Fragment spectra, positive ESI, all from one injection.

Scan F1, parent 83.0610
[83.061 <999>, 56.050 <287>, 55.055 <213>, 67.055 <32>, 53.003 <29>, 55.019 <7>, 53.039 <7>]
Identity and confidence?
Best ion formula, uncertain: C4H7N2+. Retention 7.5 min.
Possible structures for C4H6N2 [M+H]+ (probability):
Fomepizole, Cc1cn[nH]c1 (0.09)
4-methylimidazole, Cc1cnc[nH]1 (0.07)
1-Methylimidazole, Cn1ccnc1 (0.05)
2-Methylimidazole, Cc1ncc[nH]1 (0.04)
something else (0.75)
Annotated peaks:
56.050: C3H6N+ loss of HCN
83.061: C4H7N2+ precursor

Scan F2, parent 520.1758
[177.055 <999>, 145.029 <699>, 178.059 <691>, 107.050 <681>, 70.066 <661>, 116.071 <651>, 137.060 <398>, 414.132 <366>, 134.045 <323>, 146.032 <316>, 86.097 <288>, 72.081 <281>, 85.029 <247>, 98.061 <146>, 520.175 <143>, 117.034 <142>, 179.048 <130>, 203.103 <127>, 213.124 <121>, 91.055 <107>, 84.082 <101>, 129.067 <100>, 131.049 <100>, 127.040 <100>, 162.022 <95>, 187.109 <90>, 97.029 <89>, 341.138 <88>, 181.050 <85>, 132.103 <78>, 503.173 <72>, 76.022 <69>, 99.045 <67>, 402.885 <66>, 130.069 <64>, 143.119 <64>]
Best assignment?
Small ions: 143.119 C7H15N2O+, 132.103 C6H14NO2+, 131.049 C9H7O+, 129.067 C5H9N2O2+, 127.040 C6H7O3+, 116.071 C5H10NO2+, 107.050 C7H7O+, 99.045 C5H7O2+, 98.061 C5H8NO+, 97.029 C5H5O2+, 91.055 C7H7+, 86.097 C5H12N+, 85.029 C4H5O2+, 84.082 C5H10N+, 72.081 C4H10N+. Possible markers: 86.097 (leucine or isoleucine immonium). Retention 7.5 min.

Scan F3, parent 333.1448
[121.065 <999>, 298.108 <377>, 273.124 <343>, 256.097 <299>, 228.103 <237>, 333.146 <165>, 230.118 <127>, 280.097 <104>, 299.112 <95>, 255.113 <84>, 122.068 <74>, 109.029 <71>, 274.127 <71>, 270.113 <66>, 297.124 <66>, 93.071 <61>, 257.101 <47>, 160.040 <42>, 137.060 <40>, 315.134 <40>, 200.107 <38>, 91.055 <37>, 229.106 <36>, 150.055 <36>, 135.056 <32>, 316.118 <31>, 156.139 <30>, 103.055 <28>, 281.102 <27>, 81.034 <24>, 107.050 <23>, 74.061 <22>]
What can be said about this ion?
Best ion formula, uncertain: C17H21N2O5+. Retention 7.5 min.
Annotated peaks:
93.071: C7H9+
109.029: C6H5O2+
121.065: C8H9O+
137.060: C8H9O2+
160.040: C9H6NO2+
228.103: C14H14NO2+
230.118: C14H16NO2+
255.113: C15H15N2O2+ loss of C2H6O3
256.097: C15H14NO3+ loss of C2H7NO2
273.124: C15H17N2O3+ loss of C2H4O2
280.097: C17H14NO3+ loss of 2 H2O + NH3
297.124: C17H17N2O3+ loss of 2 H2O
298.108: C17H16NO4+ loss of H2O + NH3
333.146: C17H21N2O5+ precursor

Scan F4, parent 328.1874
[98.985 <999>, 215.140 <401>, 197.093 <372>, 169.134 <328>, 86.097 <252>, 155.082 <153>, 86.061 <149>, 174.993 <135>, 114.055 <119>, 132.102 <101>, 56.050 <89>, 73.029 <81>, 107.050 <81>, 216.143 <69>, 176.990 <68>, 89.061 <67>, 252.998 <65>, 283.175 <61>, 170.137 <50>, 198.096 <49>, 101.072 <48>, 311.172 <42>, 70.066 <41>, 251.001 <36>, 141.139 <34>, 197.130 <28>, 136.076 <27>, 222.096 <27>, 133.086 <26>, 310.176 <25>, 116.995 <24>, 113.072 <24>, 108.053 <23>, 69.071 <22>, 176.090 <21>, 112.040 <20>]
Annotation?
Best ion formula, uncertain: C15H26N3O5+. This ion alone may not settle the call. Retention 7.5 min.
Annotated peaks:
56.050: C3H6N+
70.066: C4H8N+
73.029: C3H5O2+
86.061: C4H8NO+
86.097: C5H12N+
89.061: C4H9O2+
101.072: C4H9N2O+
107.050: C7H7O+
114.055: C5H8NO2+
132.102: C6H14NO2+
155.082: C7H11N2O2+
169.134: C9H17N2O+
197.093: C9H13N2O3+
215.140: C10H19N2O3+

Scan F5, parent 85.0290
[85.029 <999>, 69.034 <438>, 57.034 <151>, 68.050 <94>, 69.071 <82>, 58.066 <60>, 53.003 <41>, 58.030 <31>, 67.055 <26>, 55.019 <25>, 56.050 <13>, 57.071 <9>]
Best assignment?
Best ion formula, uncertain: C4H5O2+. Retention 7.5 min.

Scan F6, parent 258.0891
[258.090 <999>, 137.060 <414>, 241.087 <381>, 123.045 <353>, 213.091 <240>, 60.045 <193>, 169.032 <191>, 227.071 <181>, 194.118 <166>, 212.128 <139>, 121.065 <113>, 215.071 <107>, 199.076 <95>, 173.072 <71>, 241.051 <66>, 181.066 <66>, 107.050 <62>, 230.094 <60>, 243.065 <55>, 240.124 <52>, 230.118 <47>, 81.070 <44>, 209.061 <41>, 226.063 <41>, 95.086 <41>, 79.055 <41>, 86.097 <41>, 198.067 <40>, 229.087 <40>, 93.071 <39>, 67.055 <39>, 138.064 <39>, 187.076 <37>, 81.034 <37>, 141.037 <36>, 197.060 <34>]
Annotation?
Neutral losses: CO to 230.094. Tentative formulas, best first: C11H17NO4P+ (score 0.59, explains 40%). The first would be C11H16NO4P as [M+H]+. Assuming C11H17NO4P+: fragment formulas: 121.065 C8H9O+, 107.050 C7H7O+, 95.086 C7H11+, 93.071 C7H9+, 86.097 C5H12N+, 81.070 C6H9+, 81.034 C5H5O+, 79.055 C6H7+, 67.055 C5H7+, 60.045 C2H6NO+. Retention 7.5 min.

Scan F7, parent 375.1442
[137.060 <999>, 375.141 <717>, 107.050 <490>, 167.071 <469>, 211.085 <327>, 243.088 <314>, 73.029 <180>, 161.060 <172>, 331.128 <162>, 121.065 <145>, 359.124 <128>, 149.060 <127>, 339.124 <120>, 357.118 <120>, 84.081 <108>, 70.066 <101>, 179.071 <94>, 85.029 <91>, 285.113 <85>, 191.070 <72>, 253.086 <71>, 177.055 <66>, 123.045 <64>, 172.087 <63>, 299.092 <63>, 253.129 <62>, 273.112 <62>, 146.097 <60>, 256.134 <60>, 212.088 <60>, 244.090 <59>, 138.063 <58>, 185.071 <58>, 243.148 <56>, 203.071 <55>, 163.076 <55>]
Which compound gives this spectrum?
Neutral losses: 2 H2O to 339.124. Small ions: 172.087 C10H10N3+, 146.097 C10H12N+, 123.045 C7H7O2+, 121.065 C8H9O+, 107.050 C7H7O+, 85.029 C4H5O2+, 84.081 C5H10N+. Retention 7.5 min.

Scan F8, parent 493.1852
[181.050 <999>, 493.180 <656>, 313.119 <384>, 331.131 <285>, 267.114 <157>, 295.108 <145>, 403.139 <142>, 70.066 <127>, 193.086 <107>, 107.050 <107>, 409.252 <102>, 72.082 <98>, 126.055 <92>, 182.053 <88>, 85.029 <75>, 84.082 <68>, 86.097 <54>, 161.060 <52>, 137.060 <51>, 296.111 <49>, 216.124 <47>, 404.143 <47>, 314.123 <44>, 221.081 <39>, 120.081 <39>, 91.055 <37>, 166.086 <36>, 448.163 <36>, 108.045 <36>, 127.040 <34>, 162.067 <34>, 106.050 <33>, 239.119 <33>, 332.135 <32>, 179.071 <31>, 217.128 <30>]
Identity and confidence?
Small ions: 126.055 C6H8NO2+, 107.050 C7H7O+, 86.097 C5H12N+, 72.082 C4H10N+, 70.066 C4H8N+. Retention 7.5 min.

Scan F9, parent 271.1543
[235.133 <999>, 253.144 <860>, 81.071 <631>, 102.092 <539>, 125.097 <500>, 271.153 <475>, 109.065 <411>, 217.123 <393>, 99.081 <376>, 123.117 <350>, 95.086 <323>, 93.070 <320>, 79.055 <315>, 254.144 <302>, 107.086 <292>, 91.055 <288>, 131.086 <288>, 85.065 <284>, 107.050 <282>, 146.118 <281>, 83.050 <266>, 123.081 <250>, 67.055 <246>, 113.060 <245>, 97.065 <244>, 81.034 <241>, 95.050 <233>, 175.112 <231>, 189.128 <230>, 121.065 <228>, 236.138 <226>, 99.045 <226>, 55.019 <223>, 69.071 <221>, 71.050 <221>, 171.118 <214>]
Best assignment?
Likely formula C14H22O5 ([M+H]+, ion C14H23O5+). Retention 7.5 min.
Annotated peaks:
55.019: C3H3O+
67.055: C5H7+
69.071: C5H9+
71.050: C4H7O+
79.055: C6H7+
81.034: C5H5O+
81.071: C6H9+
83.050: C5H7O+
85.065: C5H9O+
91.055: C7H7+
93.070: C7H9+
95.050: C6H7O+
95.086: C7H11+
97.065: C6H9O+
99.045: C5H7O2+
99.081: C6H11O+
107.050: C7H7O+
107.086: C8H11+
109.065: C7H9O+
113.060: C6H9O2+
121.065: C8H9O+
123.081: C8H11O+
123.117: C9H15+
125.097: C8H13O+
131.086: C10H11+
171.118: C13H15+
175.112: C12H15O+ loss of C2H8O4
189.128: C13H17O+ loss of CH6O4
217.123: C14H17O2+ loss of 3 H2O
235.133: C14H19O3+ loss of 2 H2O
253.144: C14H21O4+ loss of H2O
271.153: C14H23O5+ precursor

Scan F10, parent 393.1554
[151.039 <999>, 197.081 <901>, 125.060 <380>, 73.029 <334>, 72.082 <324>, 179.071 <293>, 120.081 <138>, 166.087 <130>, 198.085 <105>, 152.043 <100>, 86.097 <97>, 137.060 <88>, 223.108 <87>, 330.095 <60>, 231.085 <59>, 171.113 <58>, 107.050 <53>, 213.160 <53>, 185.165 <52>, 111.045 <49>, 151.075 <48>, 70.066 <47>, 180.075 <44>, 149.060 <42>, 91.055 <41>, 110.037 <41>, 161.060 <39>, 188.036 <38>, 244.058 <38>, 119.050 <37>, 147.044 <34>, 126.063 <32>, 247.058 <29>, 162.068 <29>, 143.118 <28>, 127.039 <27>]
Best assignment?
The ion at 197.081 would be the monomer if this is a proton-bound dimer. Small ions: 171.113 C8H15N2O2+, 151.039 C8H7O3+, 125.060 C7H9O2+, 120.081 C8H10N+, 107.050 C7H7O+, 86.097 C5H12N+, 73.029 C3H5O2+, 72.082 C4H10N+. Tentative formulas, best first: C13H25N6O6S+ (score 0.10, explains 90%). Retention 7.5 min.

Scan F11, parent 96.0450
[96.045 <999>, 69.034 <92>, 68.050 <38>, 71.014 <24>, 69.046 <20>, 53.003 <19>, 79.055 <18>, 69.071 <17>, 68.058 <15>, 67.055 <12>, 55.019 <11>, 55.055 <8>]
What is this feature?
Neutral losses: HCN to 69.034, CO to 68.050. Retention 7.5 min.

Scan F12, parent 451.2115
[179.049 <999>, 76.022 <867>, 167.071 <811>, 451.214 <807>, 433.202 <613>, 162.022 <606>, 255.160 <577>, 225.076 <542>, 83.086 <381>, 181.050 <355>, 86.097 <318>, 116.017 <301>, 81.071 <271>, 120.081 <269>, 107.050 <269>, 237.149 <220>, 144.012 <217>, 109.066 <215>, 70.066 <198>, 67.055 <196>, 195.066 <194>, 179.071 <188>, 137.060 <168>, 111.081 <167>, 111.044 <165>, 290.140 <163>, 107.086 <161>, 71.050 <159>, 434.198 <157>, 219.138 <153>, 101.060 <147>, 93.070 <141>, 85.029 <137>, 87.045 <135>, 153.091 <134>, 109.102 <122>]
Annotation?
Neutral losses: H2O to 433.202. Small ions: 120.081 C8H10N+, 111.081 C7H11O+, 111.044 C6H7O2+, 109.102 C8H13+, 109.066 C7H9O+, 107.086 C8H11+, 107.050 C7H7O+, 101.060 C5H9O2+, 93.070 C7H9+, 87.045 C4H7O2+, 86.097 C5H12N+, 85.029 C4H5O2+, 83.086 C6H11+, 71.050 C4H7O+, 70.066 C4H8N+. Possible markers: 120.081 (phenylalanine immonium), 86.097 (leucine or isoleucine immonium), 70.066 (proline immonium). Retention 7.6 min.

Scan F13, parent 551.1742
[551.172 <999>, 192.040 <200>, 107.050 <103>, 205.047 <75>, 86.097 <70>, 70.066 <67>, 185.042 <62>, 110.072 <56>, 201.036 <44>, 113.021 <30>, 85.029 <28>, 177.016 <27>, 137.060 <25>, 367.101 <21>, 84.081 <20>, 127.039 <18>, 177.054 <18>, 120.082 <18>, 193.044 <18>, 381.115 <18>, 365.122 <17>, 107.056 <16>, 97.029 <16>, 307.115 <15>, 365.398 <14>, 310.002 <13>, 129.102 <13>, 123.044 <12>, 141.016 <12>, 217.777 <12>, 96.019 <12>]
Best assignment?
Small ions: 127.039 C6H7O3+, 120.082 C8H10N+, 110.072 C5H8N3+, 97.029 C5H5O2+, 86.097 C5H12N+, 85.029 C4H5O2+, 84.081 C5H10N+, 70.066 C4H8N+. Possible markers: 110.072 (histidine immonium), 86.097 (leucine or isoleucine immonium), 70.066 (proline immonium). Retention 7.6 min.

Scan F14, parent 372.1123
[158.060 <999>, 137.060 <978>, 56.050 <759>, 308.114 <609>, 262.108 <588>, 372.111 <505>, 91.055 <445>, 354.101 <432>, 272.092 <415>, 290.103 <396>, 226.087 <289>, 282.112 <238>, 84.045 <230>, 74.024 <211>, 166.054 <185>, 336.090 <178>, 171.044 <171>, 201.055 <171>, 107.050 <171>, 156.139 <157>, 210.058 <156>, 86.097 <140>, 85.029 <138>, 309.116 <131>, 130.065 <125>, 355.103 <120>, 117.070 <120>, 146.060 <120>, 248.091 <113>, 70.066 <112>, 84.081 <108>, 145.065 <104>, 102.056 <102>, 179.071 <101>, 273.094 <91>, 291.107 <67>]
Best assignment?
Small ions: 158.060 C10H8NO+, 156.139 C9H18NO+, 146.060 C9H8NO+, 130.065 C9H8N+, 117.070 C9H9+, 107.050 C7H7O+, 102.056 C4H8NO2+, 91.055 C7H7+, 86.097 C5H12N+, 85.029 C4H5O2+, 84.081 C5H10N+, 84.045 C4H6NO+, 74.024 C2H4NO2+, 70.066 C4H8N+. Possible markers: 91.055 (benzyl or tropylium), 84.045 (glutamate or glutamine fragment). Retention 7.6 min.

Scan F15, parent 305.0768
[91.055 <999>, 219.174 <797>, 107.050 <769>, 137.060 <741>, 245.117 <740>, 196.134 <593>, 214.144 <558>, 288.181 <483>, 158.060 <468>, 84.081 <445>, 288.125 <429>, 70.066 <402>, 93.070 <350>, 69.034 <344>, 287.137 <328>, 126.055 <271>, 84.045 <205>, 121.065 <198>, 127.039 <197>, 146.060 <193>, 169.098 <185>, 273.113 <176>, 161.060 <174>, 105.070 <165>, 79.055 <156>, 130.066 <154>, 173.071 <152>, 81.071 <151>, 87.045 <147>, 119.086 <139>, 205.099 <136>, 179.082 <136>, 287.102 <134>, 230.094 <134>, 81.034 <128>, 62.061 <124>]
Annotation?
Small ions: 173.071 C10H9N2O+, 169.098 C8H13N2O2+, 146.060 C9H8NO+, 130.066 C9H8N+, 127.039 C6H7O3+, 121.065 C8H9O+, 119.086 C9H11+, 107.050 C7H7O+, 105.070 C8H9+, 93.070 C7H9+, 91.055 C7H7+, 87.045 C4H7O2+, 84.081 C5H10N+, 84.045 C4H6NO+, 81.071 C6H9+, 81.034 C5H5O+, 79.055 C6H7+, 70.066 C4H8N+, 69.034 C4H5O+. Possible markers: 130.066 (indole methylene), 91.055 (benzyl or tropylium), 84.081 (lysine or pipecolate immonium). Retention 7.6 min.

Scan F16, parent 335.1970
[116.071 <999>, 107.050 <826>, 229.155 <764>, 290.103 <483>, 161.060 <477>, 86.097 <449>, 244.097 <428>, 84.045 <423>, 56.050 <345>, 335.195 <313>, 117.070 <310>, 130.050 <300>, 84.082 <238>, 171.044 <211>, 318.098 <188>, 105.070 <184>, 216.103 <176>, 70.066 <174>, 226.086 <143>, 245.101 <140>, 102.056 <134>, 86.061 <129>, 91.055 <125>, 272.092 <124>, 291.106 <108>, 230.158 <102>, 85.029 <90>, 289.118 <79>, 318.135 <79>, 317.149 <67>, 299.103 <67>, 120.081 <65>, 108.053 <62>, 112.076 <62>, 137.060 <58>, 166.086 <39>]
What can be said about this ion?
Best ion formula, uncertain: C18H27N2O4+. This ion alone may not settle the call. Retention 7.6 min.
Annotated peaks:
56.050: C3H6N+
70.066: C4H8N+
84.045: C4H6NO+
84.082: C5H10N+
85.029: C4H5O2+
86.061: C4H8NO+
86.097: C5H12N+
91.055: C7H7+
102.056: C4H8NO2+
105.070: C8H9+
107.050: C7H7O+
112.076: C6H10NO+
116.071: C5H10NO2+
117.070: C9H9+
120.081: C8H10N+
130.050: C5H8NO3+
137.060: C8H9O2+
161.060: C10H9O2+
171.044: C11H7O2+
216.103: C13H14NO2+
229.155: C11H21N2O3+
335.195: C18H27N2O4+ precursor

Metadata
Organism or sample type: Cyrtopodium glutiniferum
Instrument: Q Exactive Plus
Preparation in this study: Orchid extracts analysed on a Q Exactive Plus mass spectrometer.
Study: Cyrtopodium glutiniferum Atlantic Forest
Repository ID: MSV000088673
